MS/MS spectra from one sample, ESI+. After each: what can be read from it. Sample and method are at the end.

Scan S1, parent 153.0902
153.0903	56	C9H13O2+ (precursor)
135.1165	24
135.1016	33
135.0803	33	C9H11O+ (H2O lost)
125.0597	45	C7H9O2+ (C2H4 lost)
111.9684	28
111.0805	40	C7H11O+ (C2H2O lost)
111.0439	52	C6H7O2+ (C3H6 lost)
109.1013	27	C8H13+ (CO2 lost)
107.0855	46	C8H11+ (CH2O2 lost)
97.0649	23	C6H9O+ (C3H4O lost)
95.0858	23	C7H11+ (C2H2O2 lost)
95.0495	38	C6H7O+ (C3H6O lost)
93.0700	54	C7H9+ (C2H4O2 lost)
89.0601	54
74.0686	27
73.0652	100	C4H9O+ (C5H4O lost)
59.0496	24	C3H7O+ (C6H6O lost)
ID: C9H13O2+; most likely C9H12O2 as [M+H]+. No structure assigned. Eluted at 485 s.

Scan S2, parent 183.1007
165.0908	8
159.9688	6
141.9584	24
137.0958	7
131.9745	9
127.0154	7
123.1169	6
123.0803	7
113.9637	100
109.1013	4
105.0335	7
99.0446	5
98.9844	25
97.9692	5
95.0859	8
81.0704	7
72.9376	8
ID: Ion formula C10H15O3+; adduct and structure open. A better scan would help confirm this. Much of the strong signal is not assigned to this ion. Eluted at 489 s.

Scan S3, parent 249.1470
249.1472	35	C15H21O3+ (precursor)
215.1282	35
191.1063	6	C12H15O2+ (C3H6O lost)
176.1198	7
175.1107	6	C12H15O+ (C3H6O2 lost)
161.0955	100	C11H13O+ (C4H8O2 lost)
160.1245	9
145.1004	6	C11H13+
133.1014	6	C10H13+
118.0776	40	C9H10+•
115.0756	5	C6H11O2+
114.0918	26
107.0855	6	C8H11+
105.0333	5	C7H5O+
101.0592	6	C5H9O2+
95.0854	7	C7H11+
81.0703	23	C6H9+
59.0496	8	C3H7O+
ID: C15H21O3+; most likely C15H20O3 as [M+H]+. No structure assigned. Eluted at 490 s.

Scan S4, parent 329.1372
275.1056	10	C19H15O2+ (3 H2O lost)
253.0850	22	C16H13O3+ (C3H8O2 lost)
251.1055	7	C17H15O2+ (C2H6O3 lost)
225.0905	10	C15H13O2+
212.0780	11
211.0747	100	C14H11O2+
149.0232	5	C8H5O3+
98.9843	22
91.0545	12	C7H7+
ID: C19H21O5+; most likely C19H20O5 as [M+H]+. No structure assigned. Eluted at 485 s.

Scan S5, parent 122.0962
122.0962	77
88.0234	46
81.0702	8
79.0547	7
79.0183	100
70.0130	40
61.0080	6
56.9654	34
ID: Ion formula C8H12N+; adduct and structure open. A better scan would help confirm this. Much of the strong signal is not assigned to this ion. Eluted at 486 s.

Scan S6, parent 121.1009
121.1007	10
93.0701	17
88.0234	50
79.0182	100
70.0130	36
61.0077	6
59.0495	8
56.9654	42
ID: Ion formula C9H13+; adduct and structure open. A better scan would help confirm this. Much of the strong signal is not assigned to this ion. Eluted at 490 s.

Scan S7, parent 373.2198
321.1457	8
255.2312	100	C16H31O2+
187.0964	18	C9H15O4+
157.0857	21	C8H13O3+
139.0758	9	C8H11O2+
127.1115	8	C8H15O+
125.0956	30	C8H13O+
111.0806	24	C7H11O+
111.0444	8	C6H7O2+
109.1011	7	C8H13+
107.0855	24	C8H11+
99.0442	15	C5H7O2+
97.1013	9	C7H13+
95.0858	9	C7H11+
93.0701	17	C7H9+
83.0858	26	C6H11+
83.0495	10	C5H7O+
55.0548	8	C4H7+
ID: Tentative composition C19H33O7+. Eluted at 494 s.

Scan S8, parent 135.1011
89.0599	22	C4H9O2+ (C2H6O lost)
73.0652	100	C4H9O+ (*CCOCC)
59.0497	5	C3H7O+ (C3H8O2 lost)
ID: [M+H]+ of C6H14O3, probably 2-(2-Ethoxyethoxy)ethanol, CCOCCOCCO. Likely class: Organooxygen compounds. Eluted at 484 s.
Structure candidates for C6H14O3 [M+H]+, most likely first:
- 2-(2-Ethoxyethoxy)ethanol, CCOCCOCCO, p=80%
- other, p=20%

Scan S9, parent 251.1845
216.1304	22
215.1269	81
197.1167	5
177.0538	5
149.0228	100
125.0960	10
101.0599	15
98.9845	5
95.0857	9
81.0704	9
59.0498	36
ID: Tentative composition C12H27O5+. This spectrum alone may not be enough to confirm it. Much of the strong signal is not assigned to this ion. Eluted at 484 s.

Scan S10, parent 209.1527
209.1524	44	C13H21O2+ (precursor)
191.1061	80
191.0697	46
177.0538	100
163.1113	54	C11H15O+ (C2H6O lost)
153.0905	48	C9H13O2+ (C4H8 lost)
149.0590	97
145.1008	51	C11H13+ (C2H8O2 lost)
145.0277	38
133.1008	47	C10H13+ (C3H8O2 lost)
121.0647	63	C8H9O+ (C5H12O lost)
109.1012	47	C8H13+
109.0647	50	C7H9O+
107.0854	39	C8H11+
99.0805	49	C6H11O+
99.0443	80	C5H7O2+
93.0702	61	C7H9+
59.0497	64	C3H7O+
ID: C13H21O2+; most likely C13H20O2 as [M+H]+. No structure assigned. Eluted at 487 s.

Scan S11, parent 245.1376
245.1371	87	C12H21O5+ (precursor)
227.1267	64	C12H19O4+ (H2O lost)
163.1114	100	C11H15O+ (CH6O4 lost)
145.1009	28	C11H13+
143.1065	64	C8H15O2+
141.0907	72	C8H13O2+
139.1113	68	C9H15O+
135.1164	50	C10H15+
125.0958	65	C8H13O+
121.1011	97	C9H13+
119.0854	49	C9H11+
109.1011	29	C8H13+
109.0647	29	C7H9O+
107.0854	55	C8H11+
97.1016	28	C7H13+
95.0857	49	C7H11+
93.0700	56	C7H9+
62.0605	84
ID: Tentative composition C12H21O5+. Eluted at 483 s.

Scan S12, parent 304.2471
286.2179	16
269.1374	17
212.2374	9	C14H30N+ (C2H4O4 lost)
133.1011	7	C10H13+
113.0600	8	C6H9O2+
112.1205	6
111.1168	100	C8H15+
91.0544	12	C7H7+
69.0704	86	C5H9+
ID: [M+NH4]+ of C16H30O4, probably 2,2,4-Trimethyl-1,3-pentadienol diisobutyrate, CC(C)C(=O)OCC(C)(C)C(OC(=O)C(C)C)C(C)C. Likely class: Carboxylic acids and derivatives. Eluted at 494 s.
Structure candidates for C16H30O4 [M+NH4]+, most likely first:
- 2,2,4-Trimethyl-1,3-pentadienol diisobutyrate, CC(C)C(=O)OCC(C)(C)C(OC(=O)C(C)C)C(C)C, p=85%
- other, p=15%

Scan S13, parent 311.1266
275.2007	5
253.0850	26	C16H13O3+ (C3H6O lost)
237.0904	6	C16H13O2+ (C3H6O2 lost)
225.0902	16	C15H13O2+ (C4H6O2 lost)
212.0781	10
211.0746	100	C14H11O2+
193.1583	6
189.1267	6
175.1477	6
165.1271	5
127.1116	11
125.0959	7	C8H13O+
123.0802	7	C8H11O+
109.1011	6	C8H13+
107.0856	10	C8H11+
105.0701	5	C8H9+
101.0598	6	C5H9O2+
99.0443	5	C5H7O2+
ID: Tentative composition C19H19O4+. Possibly formed in the source. Eluted at 485 s.

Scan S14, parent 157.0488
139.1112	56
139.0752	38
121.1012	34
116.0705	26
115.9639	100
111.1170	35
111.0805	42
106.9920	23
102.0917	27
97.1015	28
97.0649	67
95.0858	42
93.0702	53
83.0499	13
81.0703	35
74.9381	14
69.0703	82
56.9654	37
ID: Tentative composition C7H9O4+. Much of the strong signal is not assigned to this ion. Eluted at 488 s.

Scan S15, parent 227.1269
227.1266	27	C12H19O4+ (precursor)
191.1060	41	C12H15O2+ (2 H2O lost)
181.1229	30	C11H17O2+ (CH2O2 lost)
163.9397	82
163.1111	34	C11H15O+ (CH2O2 + H2O lost)
151.1115	26	C10H15O+ (C2H4O3 lost)
149.0591	100	C9H9O2+ (C3H10O2 lost)
141.0909	21	C8H13O2+ (C4H6O2 lost)
127.0751	24	C7H11O2+
123.0803	30	C8H11O+
114.0914	53
111.0442	23	C6H7O2+
109.1013	35	C8H13+
105.0337	22	C7H5O+
99.0441	36	C5H7O2+
95.0856	51	C7H11+
93.0701	25	C7H9+
83.0494	30	C5H7O+
ID: C12H19O4+; most likely C12H18O4 as [M+H]+. No structure assigned. Eluted at 487 s.

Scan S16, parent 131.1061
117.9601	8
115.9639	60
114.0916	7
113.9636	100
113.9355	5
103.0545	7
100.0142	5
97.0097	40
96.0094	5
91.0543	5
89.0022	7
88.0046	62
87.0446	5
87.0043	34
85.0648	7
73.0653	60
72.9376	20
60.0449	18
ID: C7H15O2+; most likely C7H14O2 as [M+H]+. No structure assigned. Much of the strong signal is not assigned to this ion. Eluted at 490 s.

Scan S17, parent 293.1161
293.1143	16	C19H17O3+ (precursor)
276.1090	14
275.1055	94	C19H15O2+ (H2O lost)
257.0957	10	C19H13O+ (2 H2O lost)
251.1055	27	C17H15O2+ (C2H2O lost)
215.1255	10
211.0754	10	C14H11O2+ (C5H6O lost)
189.1270	10
157.0490	100
149.0959	10
129.0176	12
127.1113	11
125.0961	8
123.0804	9	C8H11O+
115.0388	18	C5H7O3+
107.0857	8	C8H11+
101.0598	14	C5H9O2+
99.0442	9	C5H7O2+
ID: C19H17O3+; most likely C19H16O3 as [M+H]+. No structure assigned. Eluted at 486 s.

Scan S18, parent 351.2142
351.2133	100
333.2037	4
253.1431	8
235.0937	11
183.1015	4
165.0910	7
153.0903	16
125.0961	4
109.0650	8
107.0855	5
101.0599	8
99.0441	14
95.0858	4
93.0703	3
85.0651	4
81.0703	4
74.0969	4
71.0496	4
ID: Neutral losses: H2O to 333.2037. Low-mass fragments fit 109.0650 C7H9O+, 107.0855 C8H11+, 101.0599 C5H9O2+, 99.0441 C5H7O2+, 95.0858 C7H11+, 93.0703 C7H9+, 85.0651 C5H9O+, 81.0703 C6H9+, 74.0969 C4H12N+, 71.0496 C4H7O+. Eluted at 485 s.

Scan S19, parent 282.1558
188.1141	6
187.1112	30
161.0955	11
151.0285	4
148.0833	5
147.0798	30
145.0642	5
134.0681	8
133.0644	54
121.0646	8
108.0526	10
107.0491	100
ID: No confident match or formula. Eluted at 491 s.

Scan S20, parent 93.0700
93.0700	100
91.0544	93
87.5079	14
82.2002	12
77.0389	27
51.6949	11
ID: Tentative composition C7H9+. Possibly formed in the source. Eluted at 485 s.

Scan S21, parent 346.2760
305.2319	10
304.2289	69	C16H34NO2S+ (C3H6 lost)
293.2097	11
286.2183	46	C16H32NOS+ (C3H8O lost)
275.1989	21
219.0038	31
211.1676	12
211.0748	31
193.1586	17
163.1116	10	C11H15O+
155.1060	21	C9H15O2+
127.1116	13	C8H15O+
125.0959	17	C8H13O+
117.0732	19	C6H13S+
109.1012	11	C8H13+
107.0855	16	C8H11+
93.0369	34	C3H9OS+
75.0265	100	C3H7S+
ID: Tentative composition C19H40NO2S+. Eluted at 495 s.

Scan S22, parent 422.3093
277.2145	28	C18H29O2+
270.1770	11
269.1737	64
230.1469	13
229.1425	100	C12H21O4+
195.1375	18	C12H19O2+
159.1162	21	C12H15+
155.1059	39	C9H15O2+
149.1321	26	C11H17+
147.1165	10	C11H15+
133.1011	10	C10H13+
125.0959	11	C8H13O+
109.1011	22	C8H13+
107.0858	12	C8H11+
95.0857	13	C7H11+
93.0700	12	C7H9+
81.0701	20	C6H9+
67.0547	14	C5H7+
ID: A weak lead: MG 18:1;O3, C21H40O7, [M+NH4]+. Eluted at 489 s.

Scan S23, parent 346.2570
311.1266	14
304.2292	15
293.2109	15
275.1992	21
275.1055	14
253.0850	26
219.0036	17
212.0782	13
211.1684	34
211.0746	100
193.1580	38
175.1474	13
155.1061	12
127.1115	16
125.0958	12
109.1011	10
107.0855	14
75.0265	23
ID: Low-mass fragments fit 109.1011 C8H13+, 107.0855 C8H11+. Eluted at 488 s.

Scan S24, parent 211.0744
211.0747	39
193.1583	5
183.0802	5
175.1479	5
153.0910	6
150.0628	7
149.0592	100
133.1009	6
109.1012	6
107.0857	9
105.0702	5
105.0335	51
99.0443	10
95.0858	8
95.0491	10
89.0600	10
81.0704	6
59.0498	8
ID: Ion formula C14H11O2+; adduct and structure open. Eluted at 488 s.

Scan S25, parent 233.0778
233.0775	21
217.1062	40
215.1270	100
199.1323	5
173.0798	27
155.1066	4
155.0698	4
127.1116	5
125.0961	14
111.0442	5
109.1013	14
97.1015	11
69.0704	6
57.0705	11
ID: Ion formula C11H14NaO4+; adduct and structure open. This ion alone may not settle the call. Much of the strong signal is not assigned to this ion. Eluted at 484 s.

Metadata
Listed for the study as a whole: Bacteria, Fungi
Mass spectrometer: Q Exactive Plus
Preparation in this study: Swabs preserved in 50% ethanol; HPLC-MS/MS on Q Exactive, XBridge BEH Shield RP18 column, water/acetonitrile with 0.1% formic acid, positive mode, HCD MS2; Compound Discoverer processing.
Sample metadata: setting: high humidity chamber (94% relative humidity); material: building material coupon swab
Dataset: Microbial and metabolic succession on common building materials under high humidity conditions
